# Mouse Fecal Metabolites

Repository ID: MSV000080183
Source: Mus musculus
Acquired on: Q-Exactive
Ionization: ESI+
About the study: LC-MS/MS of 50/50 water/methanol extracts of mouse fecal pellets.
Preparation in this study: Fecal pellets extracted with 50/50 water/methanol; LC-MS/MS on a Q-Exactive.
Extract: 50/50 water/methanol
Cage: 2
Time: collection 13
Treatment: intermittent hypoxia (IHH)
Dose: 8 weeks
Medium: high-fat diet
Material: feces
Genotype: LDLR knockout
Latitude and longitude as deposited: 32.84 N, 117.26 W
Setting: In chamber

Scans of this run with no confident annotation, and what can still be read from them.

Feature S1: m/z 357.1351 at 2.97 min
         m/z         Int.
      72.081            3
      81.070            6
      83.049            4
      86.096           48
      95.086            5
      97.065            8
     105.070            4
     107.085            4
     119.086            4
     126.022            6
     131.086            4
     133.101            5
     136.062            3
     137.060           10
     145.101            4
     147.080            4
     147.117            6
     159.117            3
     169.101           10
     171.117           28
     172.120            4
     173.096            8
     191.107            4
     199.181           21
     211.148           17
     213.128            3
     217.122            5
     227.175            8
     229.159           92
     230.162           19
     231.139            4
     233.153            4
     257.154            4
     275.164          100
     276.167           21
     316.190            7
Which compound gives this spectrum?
By mass alone: 171.117 C13H15+, 169.101 C13H13+, 147.117 C11H15+, 133.101 C10H13+, 86.096 C5H12N+, 81.070 C6H9+. Formula: undetermined. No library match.

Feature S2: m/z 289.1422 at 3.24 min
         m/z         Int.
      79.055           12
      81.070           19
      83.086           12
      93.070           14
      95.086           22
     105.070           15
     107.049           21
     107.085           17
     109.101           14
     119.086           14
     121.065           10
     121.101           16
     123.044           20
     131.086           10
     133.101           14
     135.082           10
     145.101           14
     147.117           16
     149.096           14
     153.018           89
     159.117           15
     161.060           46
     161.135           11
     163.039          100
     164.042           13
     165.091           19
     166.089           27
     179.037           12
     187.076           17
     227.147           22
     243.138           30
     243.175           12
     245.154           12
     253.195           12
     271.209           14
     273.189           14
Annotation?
Tentative composition C17H21O4+. Confidence 0.87.
Annotated peaks: m/z 245.154 C16H21O2+ (loss of CO2); m/z 243.138 C16H19O2+ (loss of CH2O2); m/z 187.076 C12H11O2+ (loss of C5H10O2); m/z 165.091 C10H13O2+ (loss of C7H8O2); m/z 163.039 C9H7O3+ (loss of C8H14O); m/z 161.060 C10H9O2+ (loss of C7H12O2); m/z 159.117 C12H15+ (loss of C5H6O4); m/z 153.018 C7H5O4+ (loss of C10H16); m/z 149.096 C10H13O+ (loss of C7H8O3); m/z 147.117 C11H15+ (loss of C6H6O4); m/z 145.101 C11H13+ (loss of C6H8O4); m/z 133.101 C10H13+ (loss of C7H8O4); m/z 131.086 C10H11+ (loss of C7H10O4); m/z 123.044 C7H7O2+ (loss of C10H14O2); m/z 121.101 C9H13+ (loss of C8H8O4); m/z 121.065 C8H9O+ (loss of C9H12O3); m/z 119.086 C9H11+ (loss of C8H10O4); m/z 109.101 C8H13+ (loss of C9H8O4); m/z 107.085 C8H11+ (loss of C9H10O4); m/z 107.049 C7H7O+ (loss of C10H14O3); m/z 105.070 C8H9+ (loss of C9H12O4); m/z 95.086 C7H11+ (loss of C10H10O4); m/z 93.070 C7H9+ (loss of C10H12O4); m/z 83.086 C6H11+; m/z 81.070 C6H9+; m/z 79.055 C6H7+

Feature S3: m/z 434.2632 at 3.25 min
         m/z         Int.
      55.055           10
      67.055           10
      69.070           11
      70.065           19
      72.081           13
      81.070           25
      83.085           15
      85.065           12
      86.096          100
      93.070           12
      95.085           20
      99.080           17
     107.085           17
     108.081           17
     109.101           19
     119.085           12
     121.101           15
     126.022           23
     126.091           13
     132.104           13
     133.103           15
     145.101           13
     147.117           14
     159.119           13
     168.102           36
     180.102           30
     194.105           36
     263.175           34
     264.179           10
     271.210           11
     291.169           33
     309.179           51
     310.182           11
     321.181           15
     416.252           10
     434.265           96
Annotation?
Tentative composition C23H36N3O5+. A better scan would help confirm this. Confidence 0.88.
Annotated peaks: m/z 434.265 precursor; m/z 416.252 C23H34N3O4+ (loss of H2O); m/z 321.181 C17H25N2O4+ (loss of C6H11NO); m/z 309.179 C16H25N2O4+ (loss of C7H11NO); m/z 291.169 C16H23N2O3+ (loss of C7H13NO2); m/z 263.175 C15H23N2O2+ (loss of C8H13NO3); m/z 194.105 C10H14N2O2+•; m/z 180.102 C10H14NO2+; m/z 168.102 C9H14NO2+; m/z 147.117 C11H15+; m/z 145.101 C11H13+; m/z 126.091 C7H12NO+; m/z 121.101 C9H13+; m/z 119.085 C9H11+; m/z 109.101 C8H13+; m/z 108.081 C7H10N+; m/z 107.085 C8H11+; m/z 99.080 C6H11O+; m/z 95.085 C7H11+; m/z 93.070 C7H9+; m/z 86.096 C5H12N+; m/z 85.065 C5H9O+; m/z 83.085 C6H11+; m/z 81.070 C6H9+; m/z 72.081 C4H10N+; m/z 70.065 C4H8N+; m/z 69.070 C5H9+; m/z 67.055 C5H7+; m/z 55.055 C4H7+

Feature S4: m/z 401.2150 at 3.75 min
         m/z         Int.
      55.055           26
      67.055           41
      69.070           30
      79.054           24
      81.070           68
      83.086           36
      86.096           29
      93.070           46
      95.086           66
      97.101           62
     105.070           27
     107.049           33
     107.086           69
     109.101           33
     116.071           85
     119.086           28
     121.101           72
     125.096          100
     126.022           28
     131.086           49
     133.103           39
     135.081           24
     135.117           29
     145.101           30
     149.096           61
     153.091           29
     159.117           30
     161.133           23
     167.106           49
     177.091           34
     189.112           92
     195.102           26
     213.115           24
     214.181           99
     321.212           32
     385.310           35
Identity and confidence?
By mass alone: 161.133 C12H17+, 159.117 C12H15+, 145.101 C11H13+, 135.117 C10H15+, 131.086 C10H11+, 121.101 C9H13+, 119.086 C9H11+, 116.071 C5H10NO2+, 109.101 C8H13+, 107.086 C8H11+, 105.070 C8H9+, 97.101 C7H13+, 95.086 C7H11+, 93.070 C7H9+, 86.096 C5H12N+, 83.086 C6H11+, 81.070 C6H9+, 79.054 C6H7+, 69.070 C5H9+, 67.055 C5H7+, 55.055 C4H7+. Formula: undetermined. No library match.

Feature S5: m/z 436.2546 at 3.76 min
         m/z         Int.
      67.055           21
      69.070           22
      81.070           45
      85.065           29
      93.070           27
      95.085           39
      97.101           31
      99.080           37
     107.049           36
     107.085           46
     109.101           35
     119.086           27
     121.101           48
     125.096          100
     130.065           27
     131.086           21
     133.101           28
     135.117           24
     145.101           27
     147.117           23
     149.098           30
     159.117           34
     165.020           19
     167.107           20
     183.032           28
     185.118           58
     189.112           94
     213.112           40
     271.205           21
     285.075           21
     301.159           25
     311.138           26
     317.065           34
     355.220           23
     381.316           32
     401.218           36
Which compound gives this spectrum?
The ion is C20H38NO9+. A better scan would help confirm this. Confidence 0.94.
Annotated peaks: m/z 401.218 C20H33O8+ (loss of H2O + NH3); m/z 271.205 C19H27O+ (loss of CH11NO8); m/z 213.112 C11H17O4+; m/z 189.112 C9H17O4+; m/z 185.118 C10H17O3+; m/z 167.107 C10H15O2+; m/z 159.117 C12H15+; m/z 147.117 C11H15+; m/z 145.101 C11H13+; m/z 135.117 C10H15+; m/z 133.101 C10H13+; m/z 131.086 C10H11+; m/z 125.096 C8H13O+; m/z 121.101 C9H13+; m/z 119.086 C9H11+; m/z 109.101 C8H13+; m/z 107.085 C8H11+; m/z 107.049 C7H7O+; m/z 99.080 C6H11O+; m/z 97.101 C7H13+; m/z 95.085 C7H11+; m/z 93.070 C7H9+; m/z 85.065 C5H9O+; m/z 81.070 C6H9+; m/z 69.070 C5H9+; m/z 67.055 C5H7+

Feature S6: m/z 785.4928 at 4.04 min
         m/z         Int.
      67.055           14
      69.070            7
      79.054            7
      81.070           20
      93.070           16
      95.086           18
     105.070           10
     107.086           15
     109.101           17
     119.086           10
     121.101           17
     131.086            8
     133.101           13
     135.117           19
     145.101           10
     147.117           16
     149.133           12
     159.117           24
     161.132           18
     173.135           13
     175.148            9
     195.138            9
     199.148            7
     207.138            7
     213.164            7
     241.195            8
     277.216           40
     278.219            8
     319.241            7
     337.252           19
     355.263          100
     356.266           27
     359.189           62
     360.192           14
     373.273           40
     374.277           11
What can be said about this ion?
By mass alone: 161.132 C12H17+, 159.117 C12H15+, 149.133 C11H17+, 147.117 C11H15+, 145.101 C11H13+, 135.117 C10H15+, 133.101 C10H13+, 131.086 C10H11+, 121.101 C9H13+, 119.086 C9H11+, 109.101 C8H13+, 107.086 C8H11+, 105.070 C8H9+, 95.086 C7H11+, 93.070 C7H9+, 81.070 C6H9+, 79.054 C6H7+, 69.070 C5H9+, 67.055 C5H7+. Formula: undetermined. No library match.

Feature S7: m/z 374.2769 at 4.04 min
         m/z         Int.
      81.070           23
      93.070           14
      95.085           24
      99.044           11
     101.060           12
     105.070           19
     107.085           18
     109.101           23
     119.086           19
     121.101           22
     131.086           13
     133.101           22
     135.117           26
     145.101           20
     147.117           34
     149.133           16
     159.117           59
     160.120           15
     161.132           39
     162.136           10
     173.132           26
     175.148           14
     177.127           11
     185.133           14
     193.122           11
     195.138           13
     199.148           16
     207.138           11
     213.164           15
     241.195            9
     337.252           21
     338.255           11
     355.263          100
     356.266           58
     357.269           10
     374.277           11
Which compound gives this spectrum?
Losses from the precursor: H2O to 356.266, 2 H2O to 338.255. By mass alone: 173.132 C13H17+, 161.132 C12H17+, 159.117 C12H15+, 149.133 C11H17+, 147.117 C11H15+, 145.101 C11H13+, 135.117 C10H15+, 133.101 C10H13+, 131.086 C10H11+, 121.101 C9H13+, 119.086 C9H11+, 109.101 C8H13+, 107.085 C8H11+, 105.070 C8H9+, 95.085 C7H11+, 93.070 C7H9+, 81.070 C6H9+. Formula: undetermined. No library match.

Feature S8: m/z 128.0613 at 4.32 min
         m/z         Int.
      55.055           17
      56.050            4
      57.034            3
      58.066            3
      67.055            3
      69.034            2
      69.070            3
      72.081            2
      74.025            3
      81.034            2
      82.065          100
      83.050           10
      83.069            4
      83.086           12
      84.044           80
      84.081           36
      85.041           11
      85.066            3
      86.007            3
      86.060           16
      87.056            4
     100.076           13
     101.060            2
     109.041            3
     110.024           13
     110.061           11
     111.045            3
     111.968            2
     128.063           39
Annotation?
Formula: undetermined. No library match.

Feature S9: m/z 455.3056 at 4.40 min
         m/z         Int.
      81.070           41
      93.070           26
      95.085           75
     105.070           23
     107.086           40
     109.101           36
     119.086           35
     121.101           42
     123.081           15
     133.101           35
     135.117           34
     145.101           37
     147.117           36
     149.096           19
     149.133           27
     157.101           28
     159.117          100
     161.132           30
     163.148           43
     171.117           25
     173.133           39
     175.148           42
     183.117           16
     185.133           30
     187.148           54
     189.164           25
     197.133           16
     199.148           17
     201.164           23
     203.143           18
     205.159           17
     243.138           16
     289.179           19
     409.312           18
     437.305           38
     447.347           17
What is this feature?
By mass alone: 173.133 C13H17+, 171.117 C13H15+, 163.148 C12H19+, 161.132 C12H17+, 159.117 C12H15+, 157.101 C12H13+, 149.133 C11H17+, 147.117 C11H15+, 145.101 C11H13+, 135.117 C10H15+, 133.101 C10H13+, 121.101 C9H13+, 119.086 C9H11+, 109.101 C8H13+, 107.086 C8H11+, 105.070 C8H9+, 95.085 C7H11+, 93.070 C7H9+, 81.070 C6H9+. Tentative formulas, best first: C31H39N2O+ (95% of fragment height). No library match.

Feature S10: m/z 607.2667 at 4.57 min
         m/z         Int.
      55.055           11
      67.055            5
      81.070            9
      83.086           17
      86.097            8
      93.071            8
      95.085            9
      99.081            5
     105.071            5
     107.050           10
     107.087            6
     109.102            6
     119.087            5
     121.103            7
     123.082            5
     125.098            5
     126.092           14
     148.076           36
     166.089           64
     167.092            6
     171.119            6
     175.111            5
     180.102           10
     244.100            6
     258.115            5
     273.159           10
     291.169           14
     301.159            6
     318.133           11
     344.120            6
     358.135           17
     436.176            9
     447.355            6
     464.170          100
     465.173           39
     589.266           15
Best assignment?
By mass alone: 107.050 C7H7O+, 99.081 C6H11O+, 95.085 C7H11+, 93.071 C7H9+, 86.097 C5H12N+, 83.086 C6H11+, 81.070 C6H9+, 67.055 C5H7+, 55.055 C4H7+. Formula: undetermined. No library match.

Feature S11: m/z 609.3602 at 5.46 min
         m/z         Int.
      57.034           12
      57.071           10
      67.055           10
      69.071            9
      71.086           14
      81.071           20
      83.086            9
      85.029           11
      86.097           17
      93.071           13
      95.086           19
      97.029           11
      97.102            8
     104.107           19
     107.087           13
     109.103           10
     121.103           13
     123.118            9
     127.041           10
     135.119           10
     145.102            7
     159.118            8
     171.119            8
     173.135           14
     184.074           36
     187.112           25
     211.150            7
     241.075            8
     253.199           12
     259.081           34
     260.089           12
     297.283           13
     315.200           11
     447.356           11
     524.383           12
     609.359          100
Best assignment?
By mass alone: 107.087 C8H11+, 104.107 C5H14NO+, 97.102 C7H13+, 97.029 C5H5O2+, 95.086 C7H11+, 93.071 C7H9+, 86.097 C5H12N+, 85.029 C4H5O2+, 83.086 C6H11+, 81.071 C6H9+, 71.086 C5H11+, 69.071 C5H9+, 67.055 C5H7+, 57.071 C4H9+, 57.034 C3H5O+. Formula: undetermined. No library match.

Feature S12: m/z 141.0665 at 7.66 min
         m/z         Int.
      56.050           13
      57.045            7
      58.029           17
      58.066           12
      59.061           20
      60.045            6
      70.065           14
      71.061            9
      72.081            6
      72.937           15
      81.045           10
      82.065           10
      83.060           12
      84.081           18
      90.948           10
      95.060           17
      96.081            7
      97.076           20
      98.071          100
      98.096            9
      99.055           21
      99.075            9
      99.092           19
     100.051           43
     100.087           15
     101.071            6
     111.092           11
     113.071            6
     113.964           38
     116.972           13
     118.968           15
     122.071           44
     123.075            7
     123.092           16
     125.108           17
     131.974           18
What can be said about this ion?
Likely formula C6H8N2O2 ([M+H]+, ion C6H9N2O2+). Much of the strong signal is not assigned to this ion.
